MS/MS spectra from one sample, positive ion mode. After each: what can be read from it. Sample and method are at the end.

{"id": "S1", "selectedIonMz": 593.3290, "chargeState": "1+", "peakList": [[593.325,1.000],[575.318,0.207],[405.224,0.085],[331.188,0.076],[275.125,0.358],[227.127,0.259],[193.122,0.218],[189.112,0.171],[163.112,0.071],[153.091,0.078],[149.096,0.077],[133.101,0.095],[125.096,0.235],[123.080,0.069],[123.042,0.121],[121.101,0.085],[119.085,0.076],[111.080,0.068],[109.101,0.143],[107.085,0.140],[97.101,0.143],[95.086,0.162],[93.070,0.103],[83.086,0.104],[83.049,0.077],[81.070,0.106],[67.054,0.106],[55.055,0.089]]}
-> Neutral losses: H2O to 575.318. Candidate ion formulas, none certain: C30H50NaO10+ (score 0.57, explains 100%); C25H54O13P+ (score 0.11, explains 95%). Top candidate: [M+Na]+ of C30H50O10. If C30H50NaO10+: fragments: 275.125 C14H20NaO4+, 227.127 C12H19O4+. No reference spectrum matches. It comes off at 377 s.

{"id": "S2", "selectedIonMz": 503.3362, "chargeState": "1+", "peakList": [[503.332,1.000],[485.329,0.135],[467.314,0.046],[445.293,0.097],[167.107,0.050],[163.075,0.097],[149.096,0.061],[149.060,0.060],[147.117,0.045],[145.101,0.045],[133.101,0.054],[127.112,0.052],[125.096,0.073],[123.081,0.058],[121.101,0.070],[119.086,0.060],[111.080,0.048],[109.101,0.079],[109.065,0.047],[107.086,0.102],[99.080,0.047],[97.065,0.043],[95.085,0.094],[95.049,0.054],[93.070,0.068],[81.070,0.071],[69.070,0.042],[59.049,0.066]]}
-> Low-mass fragments fit 149.096 C10H13O+, 119.086 C9H11+, 109.101 C8H13+, 107.086 C8H11+, 95.085 C7H11+, 93.070 C7H9+, 81.070 C6H9+, 59.049 C3H7O+. No confident formula. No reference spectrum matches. It comes off at 378 s.

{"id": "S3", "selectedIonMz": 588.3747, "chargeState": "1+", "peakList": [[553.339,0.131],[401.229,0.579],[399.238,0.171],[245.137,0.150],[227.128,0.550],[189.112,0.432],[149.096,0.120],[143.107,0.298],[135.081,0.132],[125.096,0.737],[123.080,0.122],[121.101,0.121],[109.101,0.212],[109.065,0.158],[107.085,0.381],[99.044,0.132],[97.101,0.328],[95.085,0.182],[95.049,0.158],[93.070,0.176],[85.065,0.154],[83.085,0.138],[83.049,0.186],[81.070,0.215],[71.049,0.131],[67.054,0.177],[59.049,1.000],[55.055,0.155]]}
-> Neutral losses: H2O + NH3 to 553.339. Likely formula C30H50O10 ([M+NH4]+, ion C30H54NO10+). This scan alone may not settle the call. Confidence 0.75. It comes off at 378 s.

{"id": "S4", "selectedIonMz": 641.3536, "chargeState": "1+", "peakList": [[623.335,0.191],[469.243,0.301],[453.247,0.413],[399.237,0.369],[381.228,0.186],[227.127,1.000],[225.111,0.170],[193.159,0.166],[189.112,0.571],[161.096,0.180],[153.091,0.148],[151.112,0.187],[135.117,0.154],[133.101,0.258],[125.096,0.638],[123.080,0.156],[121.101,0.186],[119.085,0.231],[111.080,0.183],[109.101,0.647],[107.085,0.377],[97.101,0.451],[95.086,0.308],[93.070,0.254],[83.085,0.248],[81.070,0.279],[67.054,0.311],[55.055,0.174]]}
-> Assigned ions: 227.127 C12H19O4+, 189.112 C9H17O4+, 109.101 C8H13+. Tentative composition C33H53O12+. Confidence 0.63. It comes off at 380 s.

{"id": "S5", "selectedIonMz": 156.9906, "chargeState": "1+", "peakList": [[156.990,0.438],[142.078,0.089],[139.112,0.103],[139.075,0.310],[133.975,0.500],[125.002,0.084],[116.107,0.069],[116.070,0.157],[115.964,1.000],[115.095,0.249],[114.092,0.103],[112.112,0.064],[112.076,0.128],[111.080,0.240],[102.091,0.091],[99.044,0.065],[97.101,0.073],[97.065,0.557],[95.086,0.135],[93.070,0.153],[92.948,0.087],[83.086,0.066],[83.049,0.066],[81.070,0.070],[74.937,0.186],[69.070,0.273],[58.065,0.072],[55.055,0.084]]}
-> No confident formula. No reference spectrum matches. It comes off at 380 s.

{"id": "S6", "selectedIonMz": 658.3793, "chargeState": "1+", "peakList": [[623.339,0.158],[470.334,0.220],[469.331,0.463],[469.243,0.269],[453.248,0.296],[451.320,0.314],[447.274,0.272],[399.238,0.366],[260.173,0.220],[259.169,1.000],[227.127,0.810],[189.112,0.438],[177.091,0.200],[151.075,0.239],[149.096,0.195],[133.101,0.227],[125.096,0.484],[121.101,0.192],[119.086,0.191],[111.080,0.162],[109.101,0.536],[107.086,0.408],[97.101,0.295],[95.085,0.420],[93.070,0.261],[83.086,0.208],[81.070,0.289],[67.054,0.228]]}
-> Low-mass fragments fit 151.075 C9H11O2+, 109.101 C8H13+, 107.086 C8H11+, 97.101 C7H13+, 95.085 C7H11+, 93.070 C7H9+, 81.070 C6H9+, 67.054 C5H7+. Candidate ion formulas, none certain: C33H56NO12+ (score 0.78, explains 96%). Top candidate: [M+NH4]+ of C33H52O12. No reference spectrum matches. It comes off at 381 s.

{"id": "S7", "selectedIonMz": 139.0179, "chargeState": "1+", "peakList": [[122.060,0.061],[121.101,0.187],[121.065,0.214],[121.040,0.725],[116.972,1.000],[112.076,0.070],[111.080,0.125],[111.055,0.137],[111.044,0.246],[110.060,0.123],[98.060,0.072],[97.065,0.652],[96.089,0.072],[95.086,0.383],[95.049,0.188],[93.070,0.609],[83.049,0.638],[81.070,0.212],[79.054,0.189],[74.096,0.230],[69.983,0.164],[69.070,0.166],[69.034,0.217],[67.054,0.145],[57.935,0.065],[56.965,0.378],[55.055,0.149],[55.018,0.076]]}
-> Low-mass fragments fit 55.055 C4H7+. No confident formula. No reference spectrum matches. It comes off at 381 s.

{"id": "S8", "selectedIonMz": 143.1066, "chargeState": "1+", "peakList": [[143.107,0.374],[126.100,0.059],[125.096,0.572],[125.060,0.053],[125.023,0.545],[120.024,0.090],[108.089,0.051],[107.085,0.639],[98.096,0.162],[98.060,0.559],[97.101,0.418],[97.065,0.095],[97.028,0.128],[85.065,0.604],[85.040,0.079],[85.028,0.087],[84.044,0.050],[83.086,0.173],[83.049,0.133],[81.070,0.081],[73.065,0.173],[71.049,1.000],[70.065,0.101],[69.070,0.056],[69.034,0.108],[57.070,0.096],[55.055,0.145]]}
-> Neutral losses: 2 H2O to 107.085, CH2O2 to 97.101, C2H4O2 to 83.086. Low-mass fragments fit 98.096 C6H12N+, 98.060 C5H8NO+, 97.101 C7H13+, 85.065 C5H9O+, 83.086 C6H11+, 73.065 C4H9O+, 71.049 C4H7O+, 55.055 C4H7+. No confident formula. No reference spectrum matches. It comes off at 384 s.

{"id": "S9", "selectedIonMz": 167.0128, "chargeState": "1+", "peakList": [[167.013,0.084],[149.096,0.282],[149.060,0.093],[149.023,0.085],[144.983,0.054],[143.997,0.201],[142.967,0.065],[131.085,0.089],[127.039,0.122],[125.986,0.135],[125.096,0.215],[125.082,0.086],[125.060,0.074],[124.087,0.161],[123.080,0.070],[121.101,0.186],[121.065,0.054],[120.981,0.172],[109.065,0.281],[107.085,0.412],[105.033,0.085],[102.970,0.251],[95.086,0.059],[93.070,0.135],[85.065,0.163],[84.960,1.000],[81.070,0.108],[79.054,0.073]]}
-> Reads as calcium adduct ion (CaC5H7N2O2+). Confidence 0.54. It comes off at 386 s.

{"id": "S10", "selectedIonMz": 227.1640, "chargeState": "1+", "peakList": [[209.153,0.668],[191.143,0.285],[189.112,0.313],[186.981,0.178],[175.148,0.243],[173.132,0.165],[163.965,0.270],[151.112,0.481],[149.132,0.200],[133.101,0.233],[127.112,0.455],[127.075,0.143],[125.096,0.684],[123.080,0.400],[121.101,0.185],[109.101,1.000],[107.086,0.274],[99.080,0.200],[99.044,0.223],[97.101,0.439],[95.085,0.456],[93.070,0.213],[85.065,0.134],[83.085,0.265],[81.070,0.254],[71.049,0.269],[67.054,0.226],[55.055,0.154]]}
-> Neutral losses: H2O to 209.153, 2 H2O to 191.143, 3 H2O to 173.132. Fragments: 209.153 C13H21O2+, 151.112 C10H15O+, 109.101 C8H13+, 95.085 C7H11+. Likely formula C13H22O3 ([M+H]+, ion C13H23O3+). Confidence 0.85. It comes off at 386 s.

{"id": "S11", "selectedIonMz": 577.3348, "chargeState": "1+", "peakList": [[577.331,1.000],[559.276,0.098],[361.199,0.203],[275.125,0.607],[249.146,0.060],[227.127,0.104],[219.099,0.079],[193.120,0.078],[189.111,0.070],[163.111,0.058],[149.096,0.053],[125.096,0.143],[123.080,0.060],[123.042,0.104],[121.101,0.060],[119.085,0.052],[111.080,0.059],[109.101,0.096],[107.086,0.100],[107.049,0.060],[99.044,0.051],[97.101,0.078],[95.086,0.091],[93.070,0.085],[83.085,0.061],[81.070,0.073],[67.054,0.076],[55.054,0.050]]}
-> Tentative composition C30H50NaO9+. This scan alone may not settle the call. Confidence 0.73. It comes off at 387 s.

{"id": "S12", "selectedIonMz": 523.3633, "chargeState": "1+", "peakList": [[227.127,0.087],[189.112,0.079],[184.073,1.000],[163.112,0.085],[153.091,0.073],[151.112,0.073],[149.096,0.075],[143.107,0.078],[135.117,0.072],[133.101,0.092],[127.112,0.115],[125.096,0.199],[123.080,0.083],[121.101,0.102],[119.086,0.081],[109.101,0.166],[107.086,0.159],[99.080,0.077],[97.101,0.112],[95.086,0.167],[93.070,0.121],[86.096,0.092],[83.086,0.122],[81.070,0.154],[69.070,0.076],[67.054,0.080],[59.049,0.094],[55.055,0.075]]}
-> Low-mass fragments fit 127.112 C8H15O+, 109.101 C8H13+, 107.086 C8H11+, 97.101 C7H13+, 95.086 C7H11+, 93.070 C7H9+, 83.086 C6H11+, 81.070 C6H9+. No confident formula. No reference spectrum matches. It comes off at 389 s.

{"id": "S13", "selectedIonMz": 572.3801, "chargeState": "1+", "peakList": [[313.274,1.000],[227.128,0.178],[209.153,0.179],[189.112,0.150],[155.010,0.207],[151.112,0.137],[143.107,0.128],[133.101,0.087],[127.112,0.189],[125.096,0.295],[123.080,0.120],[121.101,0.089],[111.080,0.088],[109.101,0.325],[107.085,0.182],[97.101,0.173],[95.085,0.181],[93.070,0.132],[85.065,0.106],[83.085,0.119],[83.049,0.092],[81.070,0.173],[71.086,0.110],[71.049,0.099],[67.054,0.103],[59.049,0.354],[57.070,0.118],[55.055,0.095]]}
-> Tentative composition C30H54NO9+. This ion alone may not settle the call. Confidence 0.64. It comes off at 390 s.

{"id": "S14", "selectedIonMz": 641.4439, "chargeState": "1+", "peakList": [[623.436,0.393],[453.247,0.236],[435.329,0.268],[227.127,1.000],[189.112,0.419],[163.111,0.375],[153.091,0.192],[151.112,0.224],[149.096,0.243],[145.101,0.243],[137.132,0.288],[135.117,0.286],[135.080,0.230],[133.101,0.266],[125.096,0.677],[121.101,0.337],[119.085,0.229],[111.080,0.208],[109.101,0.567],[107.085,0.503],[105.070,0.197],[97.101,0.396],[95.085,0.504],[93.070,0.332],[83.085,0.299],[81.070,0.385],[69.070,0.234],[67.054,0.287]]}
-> Low-mass fragments fit 163.111 C11H15O+, 109.101 C8H13+, 107.085 C8H11+, 97.101 C7H13+, 95.085 C7H11+, 93.070 C7H9+, 83.085 C6H11+, 81.070 C6H9+. Candidate ion formulas, none certain: C36H65O7S+ (score 0.23, explains 95%); C36H67O5P2+ (score 0.11, explains 100%). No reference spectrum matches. It comes off at 391 s.

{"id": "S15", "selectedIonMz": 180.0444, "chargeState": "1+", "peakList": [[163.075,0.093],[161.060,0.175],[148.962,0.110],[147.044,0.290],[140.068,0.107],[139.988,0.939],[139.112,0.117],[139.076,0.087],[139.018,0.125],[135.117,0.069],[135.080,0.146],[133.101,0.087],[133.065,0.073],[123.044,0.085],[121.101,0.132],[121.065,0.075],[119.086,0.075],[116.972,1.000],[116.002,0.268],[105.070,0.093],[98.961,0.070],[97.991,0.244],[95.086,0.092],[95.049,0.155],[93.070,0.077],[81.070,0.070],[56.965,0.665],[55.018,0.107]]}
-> Low-mass fragments fit 105.070 C8H9+, 55.018 C3H3O+. No confident formula. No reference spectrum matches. It comes off at 392 s.

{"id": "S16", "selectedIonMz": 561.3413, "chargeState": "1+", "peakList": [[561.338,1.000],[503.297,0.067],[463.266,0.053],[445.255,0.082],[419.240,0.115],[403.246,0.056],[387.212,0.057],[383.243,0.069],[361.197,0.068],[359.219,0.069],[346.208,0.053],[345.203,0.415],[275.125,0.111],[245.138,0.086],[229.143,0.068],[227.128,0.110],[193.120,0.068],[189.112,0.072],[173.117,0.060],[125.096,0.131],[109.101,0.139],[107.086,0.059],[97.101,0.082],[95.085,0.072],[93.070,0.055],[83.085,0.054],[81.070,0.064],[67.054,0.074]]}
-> Main product ions: 419.240 C22H36NaO6+, 345.203 C19H30NaO4+, 275.125 C14H20NaO4+, 109.101 C8H13+. Tentative composition C30H50NaO8+. Confidence 0.56. It comes off at 395 s.

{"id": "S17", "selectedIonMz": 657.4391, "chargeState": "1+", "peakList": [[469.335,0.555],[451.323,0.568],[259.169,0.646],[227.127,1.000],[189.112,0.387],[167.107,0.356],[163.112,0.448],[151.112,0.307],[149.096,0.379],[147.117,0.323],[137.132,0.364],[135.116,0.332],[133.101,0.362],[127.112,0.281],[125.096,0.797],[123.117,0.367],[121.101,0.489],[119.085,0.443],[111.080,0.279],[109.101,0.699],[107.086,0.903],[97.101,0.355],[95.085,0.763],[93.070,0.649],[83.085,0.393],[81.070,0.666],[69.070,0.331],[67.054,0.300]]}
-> Low-mass fragments fit 163.112 C11H15O+, 119.085 C9H11+, 109.101 C8H13+, 107.086 C8H11+, 95.085 C7H11+, 93.070 C7H9+, 83.085 C6H11+, 81.070 C6H9+. Candidate ion formulas, none certain: C36H65O8S+ (score 0.10, explains 100%). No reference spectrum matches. It comes off at 397 s.

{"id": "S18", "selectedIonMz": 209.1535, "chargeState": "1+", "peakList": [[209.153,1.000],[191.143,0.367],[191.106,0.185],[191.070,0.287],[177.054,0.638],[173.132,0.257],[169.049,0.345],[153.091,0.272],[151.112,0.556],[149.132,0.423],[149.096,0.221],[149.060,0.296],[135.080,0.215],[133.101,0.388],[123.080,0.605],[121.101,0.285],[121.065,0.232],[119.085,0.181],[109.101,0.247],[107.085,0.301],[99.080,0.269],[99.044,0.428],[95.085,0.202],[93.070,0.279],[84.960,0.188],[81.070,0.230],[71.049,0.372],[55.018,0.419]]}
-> Neutral losses: H2O to 191.143, 2 H2O to 173.132, C4H8 to 153.091, C2H4O2 to 149.132. Main product ions: 151.112 C10H15O+, 123.080 C8H11O+, 99.044 C5H7O2+. Likely formula C13H20O2 ([M+H]+, ion C13H21O2+). Confidence 0.76. It comes off at 397 s.
Ranked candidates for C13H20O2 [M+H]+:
CC(=O)C=CC12OC1(C)CCCC2(C)C: 0.21
3,5,5-trimethyl-4-(3-oxobutyl)cyclohex-2-en-1-one, CC(=O)CCC1C(C)=CC(=O)CC1(C)C: 0.09
not listed: 0.70

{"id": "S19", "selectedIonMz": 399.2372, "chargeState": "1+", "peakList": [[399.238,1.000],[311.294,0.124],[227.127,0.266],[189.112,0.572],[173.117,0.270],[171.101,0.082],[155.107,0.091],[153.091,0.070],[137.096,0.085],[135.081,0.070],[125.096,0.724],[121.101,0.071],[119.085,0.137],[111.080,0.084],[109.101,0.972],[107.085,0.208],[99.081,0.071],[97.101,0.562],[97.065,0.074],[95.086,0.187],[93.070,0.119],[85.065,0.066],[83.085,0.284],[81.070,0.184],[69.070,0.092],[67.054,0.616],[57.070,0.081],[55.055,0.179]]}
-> Assigned ions: 189.112 C9H17O4+, 173.117 C9H17O3+, 109.101 C8H13+, 97.101 C7H13+, 83.085 C6H11+, 67.054 C5H7+. Likely formula C21H34O7 ([M+H]+, ion C21H35O7+). Confidence 0.87. It comes off at 399 s.

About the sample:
Source given for the study: built environment
Acquired on: Q Exactive
Extract: 50% ethanol
Method: C18 positive ESI Q Exactive Plus
Title: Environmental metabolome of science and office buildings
Tags: built environment
Accession: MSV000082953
